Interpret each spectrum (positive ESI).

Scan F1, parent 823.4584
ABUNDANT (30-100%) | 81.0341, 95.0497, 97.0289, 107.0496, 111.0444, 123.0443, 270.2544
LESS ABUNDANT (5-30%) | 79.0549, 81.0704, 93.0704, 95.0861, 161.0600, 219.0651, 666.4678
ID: Ion formula probably C42H67N2O14+. Estimated probability 0.58. RT 374 s.
Peak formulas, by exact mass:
- 219.0651: C12H11O4+
- 161.0600: C10H9O2+
- 123.0443: C7H7O2+
- 111.0444: C6H7O2+
- 107.0496: C7H7O+
- 97.0289: C5H5O2+
- 95.0861: C7H11+
- 95.0497: C6H7O+
- 93.0704: C7H9+
- 81.0704: C6H9+
- 81.0341: C5H5O+
- 79.0549: C6H7+
Ranked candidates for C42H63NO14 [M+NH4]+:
- CC=CC=CC1OC(O)(C(COC2CC(O)C(O)C(C)O2)C(=O)NCC=CC=C(C)C(OC)C(C)C2CC(O)C(C=CC=CC=CC(=O)O)O2)C(O)C(O)C1(C)C (0.14)
- other (0.86)

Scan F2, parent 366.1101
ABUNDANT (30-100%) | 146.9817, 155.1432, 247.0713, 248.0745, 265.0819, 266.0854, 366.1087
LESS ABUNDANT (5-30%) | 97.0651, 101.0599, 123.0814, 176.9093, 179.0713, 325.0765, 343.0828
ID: Ion formula probably C19H21KNO4+. This ion alone may not settle the call. RT 484 s.

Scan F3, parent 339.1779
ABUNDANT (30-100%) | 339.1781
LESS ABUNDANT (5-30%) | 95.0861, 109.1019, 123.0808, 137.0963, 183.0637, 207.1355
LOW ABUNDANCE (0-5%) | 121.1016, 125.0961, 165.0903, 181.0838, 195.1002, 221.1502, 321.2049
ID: Ion formula probably C16H28NaO6+. Estimated probability 0.81. RT 511 s.
Peak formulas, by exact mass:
- 339.1781: precursor
- 207.1355: C11H20NaO2+ loss of C5H8O4
- 195.1002: C9H16NaO3+ loss of C7H12O3
- 183.0637: C7H12NaO4+ loss of C9H16O2
- 181.0838: C8H14NaO3+ loss of C8H14O3
- 137.0963: C9H13O+
- 125.0961: C8H13O+
- 123.0808: C8H11O+
- 121.1016: C9H13+
- 109.1019: C8H13+
- 95.0861: C7H11+

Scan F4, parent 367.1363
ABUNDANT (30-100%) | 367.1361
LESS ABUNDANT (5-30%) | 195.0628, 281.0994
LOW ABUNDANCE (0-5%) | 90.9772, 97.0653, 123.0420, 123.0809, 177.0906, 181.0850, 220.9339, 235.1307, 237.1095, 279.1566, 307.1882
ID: Composition C16H24NaO8+; not identified further. RT 479 s.

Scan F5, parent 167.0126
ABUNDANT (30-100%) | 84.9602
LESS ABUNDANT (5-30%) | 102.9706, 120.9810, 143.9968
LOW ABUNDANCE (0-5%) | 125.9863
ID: Reads as inorganic or metal-containing ion. Estimated probability 0.80. RT 537 s.

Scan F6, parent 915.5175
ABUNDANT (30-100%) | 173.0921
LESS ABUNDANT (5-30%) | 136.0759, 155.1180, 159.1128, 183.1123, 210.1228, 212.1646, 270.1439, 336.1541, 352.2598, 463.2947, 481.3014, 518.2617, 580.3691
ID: Fragments with one fitting formula: 173.0921 C7H13N2O3+, 155.1180 C8H15N2O+, 136.0759 C8H10NO+. RT 536 s.

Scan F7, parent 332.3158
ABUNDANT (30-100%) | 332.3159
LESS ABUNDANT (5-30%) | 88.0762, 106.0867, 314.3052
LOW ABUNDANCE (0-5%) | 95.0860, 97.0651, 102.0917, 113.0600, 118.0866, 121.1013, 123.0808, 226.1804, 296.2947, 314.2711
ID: Ion C19H42NO3+, likely [M+H]+ of C19H41NO3; structure open. RT 452 s.

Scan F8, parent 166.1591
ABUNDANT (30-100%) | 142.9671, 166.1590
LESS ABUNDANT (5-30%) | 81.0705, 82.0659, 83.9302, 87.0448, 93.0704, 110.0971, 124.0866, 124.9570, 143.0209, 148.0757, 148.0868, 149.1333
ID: Ion formula probably C11H20N+. May be an in-source fragment. RT 394 s.

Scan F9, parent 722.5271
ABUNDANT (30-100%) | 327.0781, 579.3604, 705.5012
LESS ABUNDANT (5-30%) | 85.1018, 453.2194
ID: Ion formula probably C45H73NO4P+. Estimated probability 0.51. RT 663 s.
Peak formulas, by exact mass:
- 705.5012: C45H70O4P+ loss of NH3
- 579.3604: C36H52O4P+ loss of C9H21N
- 453.2194: C27H34O4P+
- 327.0781: C18H16O4P+
- 85.1018: C6H13+
Ranked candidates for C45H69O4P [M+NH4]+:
- tris(4-nonylphenyl) phosphate, CCCCCCCCCc1ccc(OP(=O)(Oc2ccc(CCCCCCCCC)cc2)Oc2ccc(CCCCCCCCC)cc2)cc1 (0.20)
- tris(2-nonylphenyl) phosphate, CCCCCCCCCc1ccccc1OP(=O)(Oc1ccccc1CCCCCCCCC)Oc1ccccc1CCCCCCCCC (0.05)
- (3-nonylphenyl) bis(4-nonylphenyl) phosphate, CCCCCCCCCc1ccc(OP(=O)(Oc2ccc(CCCCCCCCC)cc2)Oc2cccc(CCCCCCCCC)c2)cc1 (0.03)
- CC(C)CCCCCCc1ccc(OP(=O)(Oc2ccc(CCCCCCC(C)C)cc2)Oc2ccc(CCCCCCC(C)C)cc2)cc1 (in silico) (0.03)
- other (0.69)

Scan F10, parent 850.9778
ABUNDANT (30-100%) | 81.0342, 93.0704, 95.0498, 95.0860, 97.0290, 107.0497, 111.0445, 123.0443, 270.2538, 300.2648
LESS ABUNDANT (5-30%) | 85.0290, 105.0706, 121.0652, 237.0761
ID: Fragments with one fitting formula: 123.0443 C7H7O2+, 121.0652 C8H9O+, 111.0445 C6H7O2+, 107.0497 C7H7O+, 105.0706 C8H9+, 97.0290 C5H5O2+, 95.0860 C7H11+, 95.0498 C6H7O+, 93.0704 C7H9+, 85.0290 C4H5O2+, 81.0342 C5H5O+. RT 361 s.

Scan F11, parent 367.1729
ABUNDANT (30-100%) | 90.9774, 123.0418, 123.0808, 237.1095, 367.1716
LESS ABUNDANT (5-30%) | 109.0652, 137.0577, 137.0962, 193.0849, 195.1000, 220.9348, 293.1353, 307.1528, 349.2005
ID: Losses from the precursor: C2H4O2 to 307.1528. Fragments with one fitting formula: 137.0962 C9H13O+, 123.0808 C8H11O+, 109.0652 C7H9O+. RT 455 s.

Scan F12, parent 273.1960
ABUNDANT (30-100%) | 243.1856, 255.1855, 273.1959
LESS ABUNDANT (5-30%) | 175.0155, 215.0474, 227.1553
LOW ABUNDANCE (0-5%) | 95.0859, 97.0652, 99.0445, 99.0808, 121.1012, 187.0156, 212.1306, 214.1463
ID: Ion C17H25N2O+, likely [M+H]+ of C17H24N2O; structure open. Estimated probability 0.88. RT 454 s.
Peak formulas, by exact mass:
- 273.1959: precursor
- 255.1855: C17H23N2+ loss of H2O
- 243.1856: C16H23N2+ loss of CH2O
- 227.1553: C15H19N2+ loss of C2H6O

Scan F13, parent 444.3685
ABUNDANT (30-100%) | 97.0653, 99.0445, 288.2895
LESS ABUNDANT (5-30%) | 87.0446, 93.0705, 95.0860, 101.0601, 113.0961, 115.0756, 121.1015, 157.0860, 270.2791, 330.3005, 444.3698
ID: Ion formula probably C25H50NO5+. Estimated probability 0.82. RT 614 s.
Peak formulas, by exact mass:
- 444.3698: precursor
- 330.3005: C19H40NO3+ loss of C6H10O2
- 270.2791: C17H36NO+ loss of C8H14O4
- 157.0860: C8H13O3+
- 121.1015: C9H13+
- 115.0756: C6H11O2+
- 113.0961: C7H13O+
- 101.0601: C5H9O2+
- 99.0445: C5H7O2+
- 97.0653: C6H9O+
- 95.0860: C7H11+
- 93.0705: C7H9+
- 87.0446: C4H7O2+

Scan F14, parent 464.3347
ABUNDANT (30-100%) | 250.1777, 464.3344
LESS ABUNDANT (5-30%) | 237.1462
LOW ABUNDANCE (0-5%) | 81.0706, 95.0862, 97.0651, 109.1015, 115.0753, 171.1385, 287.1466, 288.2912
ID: Fragments with one fitting formula: 115.0753 C6H11O2+. Formula candidates: C25H47NNaO5+ (score 0.09, explains 90%). RT 648 s.

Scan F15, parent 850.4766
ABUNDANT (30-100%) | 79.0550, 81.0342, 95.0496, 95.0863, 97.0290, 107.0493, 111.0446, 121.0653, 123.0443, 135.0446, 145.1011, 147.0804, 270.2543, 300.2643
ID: Fragments with one fitting formula: 145.1011 C11H13+, 123.0443 C7H7O2+, 121.0653 C8H9O+, 111.0446 C6H7O2+, 107.0493 C7H7O+, 97.0290 C5H5O2+, 95.0863 C7H11+, 95.0496 C6H7O+, 81.0342 C5H5O+, 79.0550 C6H7+. RT 360 s.

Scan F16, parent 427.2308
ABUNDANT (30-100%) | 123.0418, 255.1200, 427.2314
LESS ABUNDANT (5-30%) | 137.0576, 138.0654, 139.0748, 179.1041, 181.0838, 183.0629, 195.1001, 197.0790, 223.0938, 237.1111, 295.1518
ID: Ion C20H36NaO8+, likely [M+Na]+ of C20H36O8; structure open. Estimated probability 0.95. RT 388 s.
Peak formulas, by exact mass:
- 427.2314: precursor
- 295.1518: C14H24NaO5+ loss of C6H12O3
- 237.1111: C11H18NaO4+ loss of C9H18O4
- 223.0938: C10H16NaO4+
- 197.0790: C8H14NaO4+
- 195.1001: C9H16NaO3+
- 183.0629: C7H12NaO4+
- 181.0838: C8H14NaO3+
- 179.1041: C9H16NaO2+
- 137.0576: C6H10NaO2+
- 123.0418: C5H8NaO2+

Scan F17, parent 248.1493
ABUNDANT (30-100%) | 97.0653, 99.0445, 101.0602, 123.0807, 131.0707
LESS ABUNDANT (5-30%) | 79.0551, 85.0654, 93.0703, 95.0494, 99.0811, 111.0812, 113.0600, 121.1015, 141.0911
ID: Ion C11H22NO5+, likely [M+NH4]+ of C11H18O5; structure open. Estimated probability 0.85. RT 410 s.
Peak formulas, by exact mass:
- 141.0911: C8H13O2+ loss of C3H9NO3
- 131.0707: C6H11O3+ loss of C5H11NO2
- 123.0807: C8H11O+ loss of C3H11NO4
- 121.1015: C9H13+ loss of C2H9NO5
- 113.0600: C6H9O2+ loss of C5H13NO3
- 111.0812: C7H11O+ loss of C4H11NO4
- 101.0602: C5H9O2+ loss of C6H13NO3
- 99.0811: C6H11O+ loss of C5H11NO4
- 99.0445: C5H7O2+ loss of C6H15NO3
- 97.0653: C6H9O+ loss of C5H13NO4
- 95.0494: C6H7O+ loss of C5H15NO4
- 93.0703: C7H9+ loss of C4H13NO5
- 85.0654: C5H9O+ loss of C6H13NO4
- 79.0551: C6H7+ loss of C5H15NO5

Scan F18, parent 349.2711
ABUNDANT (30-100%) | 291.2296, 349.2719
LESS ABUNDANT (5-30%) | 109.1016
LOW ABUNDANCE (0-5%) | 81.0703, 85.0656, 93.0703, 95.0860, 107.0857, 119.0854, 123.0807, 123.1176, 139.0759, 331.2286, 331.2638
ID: Fragments with one fitting formula: 139.0759 C8H11O2+, 123.1176 C9H15+, 123.0807 C8H11O+, 119.0854 C9H11+, 109.1016 C8H13+, 107.0857 C8H11+, 95.0860 C7H11+, 93.0703 C7H9+, 81.0703 C6H9+. Formula candidates: C20H38NaO3+ (score 0.21, explains 84%). RT 627 s.

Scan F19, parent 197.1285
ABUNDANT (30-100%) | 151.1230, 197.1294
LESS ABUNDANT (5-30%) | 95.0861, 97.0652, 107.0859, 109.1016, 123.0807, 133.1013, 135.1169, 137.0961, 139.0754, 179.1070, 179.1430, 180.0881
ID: Ion C10H17N2O2+, likely [M+H]+ of C10H16N2O2; structure open. Estimated probability 0.84. RT 379 s.
Peak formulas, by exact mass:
- 197.1294: precursor
- 151.1230: C9H15N2+ loss of CH2O2
- 139.0754: C8H11O2+ loss of C2H6N2
- 137.0961: C9H13O+ loss of CH4N2O
- 123.0807: C8H11O+ loss of C2H6N2O
- 109.1016: C8H13+ loss of C2H4N2O2
- 107.0859: C8H11+ loss of C2H6N2O2
- 97.0652: C6H9O+ loss of C4H8N2O
- 95.0861: C7H11+ loss of C3H6N2O2

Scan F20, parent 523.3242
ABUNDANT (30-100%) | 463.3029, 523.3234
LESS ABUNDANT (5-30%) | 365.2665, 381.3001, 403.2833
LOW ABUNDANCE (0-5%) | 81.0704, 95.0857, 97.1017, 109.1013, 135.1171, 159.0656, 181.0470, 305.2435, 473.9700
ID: Ion C27H48NaO8+, likely [M+Na]+ of C27H48O8; structure open. Estimated probability 0.99. RT 678 s.
Peak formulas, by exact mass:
- 523.3234: precursor
- 463.3029: C25H44NaO6+ loss of C2H4O2
- 403.2833: C23H40NaO4+ loss of C4H8O4
- 365.2665: C20H38NaO4+ loss of C7H10O4
- 181.0470: C7H10NaO4+
- 159.0656: C7H11O4+
- 135.1171: C10H15+
- 109.1013: C8H13+
- 97.1017: C7H13+
- 95.0857: C7H11+
- 81.0704: C6H9+
Ranked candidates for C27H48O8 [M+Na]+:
- 2,3-diacetyloxypropyl 12-acetyloxyoctadecanoate, CCCCCCC(CCCCCCCCCCC(=O)OCC(COC(C)=O)OC(C)=O)OC(C)=O (0.30)
- 1,3-diacetyloxypropan-2-yl 12-acetyloxyoctadecanoate, CCCCCCC(CCCCCCCCCCC(=O)OC(COC(C)=O)COC(C)=O)OC(C)=O (0.13)
- CCCCCCCC(CCCCCCCCCC(=O)OCC(COC(C)=O)OC(C)=O)OC(C)=O (0.10)
- 2,3-diacetyloxypropyl 10-acetyloxyoctadecanoate, CCCCCCCCC(CCCCCCCCC(=O)OCC(COC(C)=O)OC(C)=O)OC(C)=O (0.05)
- 2,3-diacetyloxypropyl 3-acetyloxyoctadecanoate, CCCCCCCCCCCCCCCC(CC(=O)OCC(COC(C)=O)OC(C)=O)OC(C)=O (0.04)
- other (0.38)

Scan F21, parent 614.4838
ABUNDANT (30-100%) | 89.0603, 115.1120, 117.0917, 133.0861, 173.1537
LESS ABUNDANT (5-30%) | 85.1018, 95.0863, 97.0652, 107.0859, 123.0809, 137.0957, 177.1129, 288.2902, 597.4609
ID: Ion C31H68NO10+, likely [M+NH4]+ of C31H64O10; structure open. Likely class: Organooxygen compounds. Estimated probability 0.88. RT 645 s.
Peak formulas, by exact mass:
- 597.4609: C31H65O10+ loss of NH3
- 288.2902: C17H38NO2+
- 177.1129: C8H17O4+
- 173.1537: C10H21O2+
- 137.0957: C9H13O+
- 133.0861: C6H13O3+
- 123.0809: C8H11O+
- 117.0917: C6H13O2+
- 115.1120: C7H15O+
- 107.0859: C8H11+
- 97.0652: C6H9O+
- 95.0863: C7H11+
- 89.0603: C4H9O2+
- 85.1018: C6H13+
Ranked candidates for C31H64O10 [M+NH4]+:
- CCCCOCC(C)OCC(C)OCC(C)OCC(C)OCC(C)OCC(C)OCC(C)OCC(C)OCC(C)O (0.43)
- CCCCOC(C)COC(C)COC(C)COC(C)COC(C)COC(C)COC(C)COC(C)COC(C)CO (0.14)
- other (0.43)

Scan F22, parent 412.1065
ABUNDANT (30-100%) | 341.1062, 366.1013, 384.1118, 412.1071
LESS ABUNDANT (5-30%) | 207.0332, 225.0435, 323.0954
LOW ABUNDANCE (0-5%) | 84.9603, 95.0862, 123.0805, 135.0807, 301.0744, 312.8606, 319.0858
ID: Losses from the precursor: CO to 384.1118, CH2O2 to 366.1013. Formula candidates: C18H22NO8S+ (score 0.86, explains 86%). If C18H22NO8S+: main product ions: 384.1118 C17H22NO7S+, 366.1013 C17H20NO6S+, 341.1062 C16H21O6S+, 323.0954 C16H19O5S+, 225.0435 C7H13O6S+, 207.0332 C7H11O5S+, 135.0807 C9H11O+. RT 484 s.

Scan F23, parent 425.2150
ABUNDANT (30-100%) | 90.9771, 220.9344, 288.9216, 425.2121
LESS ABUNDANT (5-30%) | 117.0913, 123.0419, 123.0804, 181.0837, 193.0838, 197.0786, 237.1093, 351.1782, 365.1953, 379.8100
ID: Losses from the precursor: C2H4O2 to 365.1953. Fragments with one fitting formula: 123.0804 C8H11O+, 117.0913 C6H13O2+. RT 413 s.

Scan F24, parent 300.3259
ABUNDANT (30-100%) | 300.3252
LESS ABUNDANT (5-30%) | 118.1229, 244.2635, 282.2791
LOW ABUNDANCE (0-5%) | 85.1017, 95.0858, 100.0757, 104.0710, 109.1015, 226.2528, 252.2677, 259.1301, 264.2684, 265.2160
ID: Losses from the precursor: C4H8 to 244.2635. Fragments with one fitting formula: 118.1229 C6H16NO+, 85.1017 C6H13+. RT 596 s.

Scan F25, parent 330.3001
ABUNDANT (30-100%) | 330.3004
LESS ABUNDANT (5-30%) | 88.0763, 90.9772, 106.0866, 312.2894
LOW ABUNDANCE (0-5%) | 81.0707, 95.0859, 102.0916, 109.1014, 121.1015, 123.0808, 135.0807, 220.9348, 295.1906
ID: Composition C19H40NO3+; not identified further. Estimated probability 1.00. RT 467 s.
Peak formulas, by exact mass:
- 330.3004: precursor
- 135.0807: C9H11O+ loss of C10H29NO2
- 123.0808: C8H11O+
- 121.1015: C9H13+
- 109.1014: C8H13+
- 95.0859: C7H11+
- 81.0707: C6H9+

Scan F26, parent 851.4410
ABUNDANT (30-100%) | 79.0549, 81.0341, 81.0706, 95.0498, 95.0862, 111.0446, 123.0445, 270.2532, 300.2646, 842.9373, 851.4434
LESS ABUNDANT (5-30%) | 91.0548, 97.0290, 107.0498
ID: Fragments with one fitting formula: 123.0445 C7H7O2+, 111.0446 C6H7O2+, 107.0498 C7H7O+, 97.0290 C5H5O2+, 95.0862 C7H11+, 95.0498 C6H7O+, 91.0548 C7H7+, 81.0706 C6H9+, 81.0341 C5H5O+, 79.0549 C6H7+. Often a marker: 91.0548 (benzyl or tropylium); isomers are possible. RT 354 s.

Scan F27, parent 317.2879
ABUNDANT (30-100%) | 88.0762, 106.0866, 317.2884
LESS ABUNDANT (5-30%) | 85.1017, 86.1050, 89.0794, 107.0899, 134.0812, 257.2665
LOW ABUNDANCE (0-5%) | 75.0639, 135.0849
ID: [M+H]+ of C18H37NO3; a weak lead is N,N-bis(2-hydroxyethyl)tetradecanamide, CCCCCCCCCCCCCC(=O)N(CCO)CCO or something close to it. Likely class: Fatty Acyls. The selected precursor is its M+1 isotope peak. Estimated probability 0.60. RT 585 s.

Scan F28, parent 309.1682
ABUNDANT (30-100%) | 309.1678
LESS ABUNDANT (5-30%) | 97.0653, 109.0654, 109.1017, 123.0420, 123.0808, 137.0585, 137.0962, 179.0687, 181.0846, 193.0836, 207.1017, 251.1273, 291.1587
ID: Losses from the precursor: H2O to 291.1587. Fragments with one fitting formula: 137.0962 C9H13O+, 123.0808 C8H11O+, 109.1017 C8H13+, 109.0654 C7H9O+, 97.0653 C6H9O+. RT 462 s.

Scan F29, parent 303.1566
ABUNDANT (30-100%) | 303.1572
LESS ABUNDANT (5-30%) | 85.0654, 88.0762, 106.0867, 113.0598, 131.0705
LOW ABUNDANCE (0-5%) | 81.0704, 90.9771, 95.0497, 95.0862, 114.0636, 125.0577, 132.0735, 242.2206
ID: Ion C16H24NaO4+, likely [M+Na]+ of C16H24O4; structure open. RT 584 s.

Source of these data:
Acquired on: Q Exactive
Sample: run type: blank; method: positive mode
Data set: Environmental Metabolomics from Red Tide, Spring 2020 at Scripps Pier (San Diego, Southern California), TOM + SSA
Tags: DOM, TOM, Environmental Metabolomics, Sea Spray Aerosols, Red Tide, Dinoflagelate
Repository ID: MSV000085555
